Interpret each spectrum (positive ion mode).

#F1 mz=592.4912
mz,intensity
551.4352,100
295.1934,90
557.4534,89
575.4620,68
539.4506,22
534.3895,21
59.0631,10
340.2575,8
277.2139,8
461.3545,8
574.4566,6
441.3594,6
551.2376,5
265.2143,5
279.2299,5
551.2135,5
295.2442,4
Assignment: Ion formula probably C36H66NO5+. This spectrum alone may not be enough to confirm it. Eluted at 2.3 min.

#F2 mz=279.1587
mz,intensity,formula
149.0231,100,C8H5O3+
205.0859,13,C12H13O3+ (loss of C4H10O)
279.1588,11,C16H23O4+ (precursor)
121.0279,4,C7H5O2+
Assignment: C16H23O4+; most likely C16H22O4 as [M+H]+. No structure assigned. Eluted at 2.3 min.
Chance of each structure for C16H22O4 [M+H]+: 38% Dibutyl phthalate, CCCCOC(=O)c1ccccc1C(=O)OCCCC | 8% Diisobutyl phthalate, CC(C)COC(=O)c1ccccc1C(=O)OCC(C)C | 6% Octyl hydrogen phthalate, CCCCCCCCOC(=O)c1ccccc1C(=O)O | 3% Butyl isobutyl phthalate, CCCCOC(=O)c1ccccc1C(=O)OCC(C)C | 45% other

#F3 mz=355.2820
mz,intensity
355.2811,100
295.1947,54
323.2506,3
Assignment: Ion formula C19H40NaO4+; adduct and structure open. This ion alone may not settle the call. Eluted at 2.3 min.

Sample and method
Method: positive mode QTOF
Run type: pooled QC
Study: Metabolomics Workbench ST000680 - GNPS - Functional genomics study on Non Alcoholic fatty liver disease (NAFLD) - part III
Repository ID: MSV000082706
